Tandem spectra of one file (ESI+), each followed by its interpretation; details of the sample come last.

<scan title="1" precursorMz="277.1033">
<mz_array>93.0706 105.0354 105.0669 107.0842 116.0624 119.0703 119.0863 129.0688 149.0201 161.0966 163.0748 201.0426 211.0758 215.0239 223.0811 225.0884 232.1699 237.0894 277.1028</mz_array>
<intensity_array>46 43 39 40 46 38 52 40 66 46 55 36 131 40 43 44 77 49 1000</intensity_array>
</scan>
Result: Best ion formula, uncertain: C13H18NaO5+. This scan alone may not settle the call. (p = 0.69). Eluted at 3.9 min.
Peak formulas, by exact mass: m/z 277.1028 C13H18NaO5+ (precursor); m/z 163.0748 C10H11O2+ loss of C3H7NaO3; m/z 161.0966 C11H13O+ loss of C2H5NaO4; m/z 149.0201 C6H6NaO3+ loss of C7H12O2; m/z 119.0863 C9H11+ loss of C4H7NaO5; m/z 119.0703 C5H11O3+ loss of C8H7NaO2; m/z 93.0706 C7H9+ loss of C6H9NaO5

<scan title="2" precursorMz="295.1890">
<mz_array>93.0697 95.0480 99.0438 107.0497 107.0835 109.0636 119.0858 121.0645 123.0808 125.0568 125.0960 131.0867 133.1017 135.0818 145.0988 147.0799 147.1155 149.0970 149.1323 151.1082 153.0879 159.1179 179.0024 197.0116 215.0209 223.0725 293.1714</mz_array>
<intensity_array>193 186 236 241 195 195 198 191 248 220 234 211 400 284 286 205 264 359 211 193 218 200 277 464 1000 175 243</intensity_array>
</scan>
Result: Best ion formula, uncertain: C17H27O4+. (p = 0.80). Eluted at 3.9 min.
Peak formulas, by exact mass: m/z 159.1179 C12H15+ loss of C5H12O4; m/z 149.1323 C11H17+ loss of C6H10O4; m/z 149.0970 C10H13O+ loss of C7H14O3; m/z 147.1155 C11H15+ loss of C6H12O4; m/z 147.0799 C10H11O+ loss of C7H16O3; m/z 135.0818 C9H11O+ loss of C8H16O3; m/z 133.1017 C10H13+ loss of C7H14O4; m/z 131.0867 C10H11+ loss of C7H16O4; m/z 125.0960 C8H13O+ loss of C9H14O3; m/z 123.0808 C8H11O+ loss of C9H16O3; m/z 121.0645 C8H9O+ loss of C9H18O3; m/z 119.0858 C9H11+ loss of C8H16O4; m/z 109.0636 C7H9O+ loss of C10H18O3; m/z 107.0835 C8H11+ loss of C9H16O4; m/z 107.0497 C7H7O+ loss of C10H20O3; m/z 99.0438 C5H7O2+ loss of C12H20O2; m/z 95.0480 C6H7O+; m/z 93.0697 C7H9+
Structure candidates for C17H26O4 [M+H]+, most likely first: CC(=O)OC1C(C(C)(C)O)CCC2(C)CC(=O)C=C(C)C12, p=0.08; C=C(C)C1CCC(C)C2(O)C(O)C(OC(C)=O)C(C)=CC12, p=0.03; not listed, p=0.89

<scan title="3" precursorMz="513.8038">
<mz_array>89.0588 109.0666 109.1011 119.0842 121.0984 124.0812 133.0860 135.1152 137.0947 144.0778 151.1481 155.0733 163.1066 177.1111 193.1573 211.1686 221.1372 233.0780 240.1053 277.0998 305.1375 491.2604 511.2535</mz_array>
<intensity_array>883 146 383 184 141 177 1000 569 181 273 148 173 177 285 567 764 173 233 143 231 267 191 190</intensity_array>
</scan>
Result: Fragments with one fitting formula: 109.0666 C7H9O+, 89.0588 C4H9O2+. Eluted at 3.9 min.

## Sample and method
Organism: Homo sapiens
Instrument: maXis
Study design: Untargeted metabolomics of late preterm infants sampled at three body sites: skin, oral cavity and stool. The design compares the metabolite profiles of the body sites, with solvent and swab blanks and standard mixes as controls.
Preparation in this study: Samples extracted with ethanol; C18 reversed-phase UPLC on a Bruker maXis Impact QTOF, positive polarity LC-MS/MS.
This injection: method: C18 RP-UPLC maXis Impact positive mode; clinical group: healthy late preterm infant; material: oral cavity swab
Tags: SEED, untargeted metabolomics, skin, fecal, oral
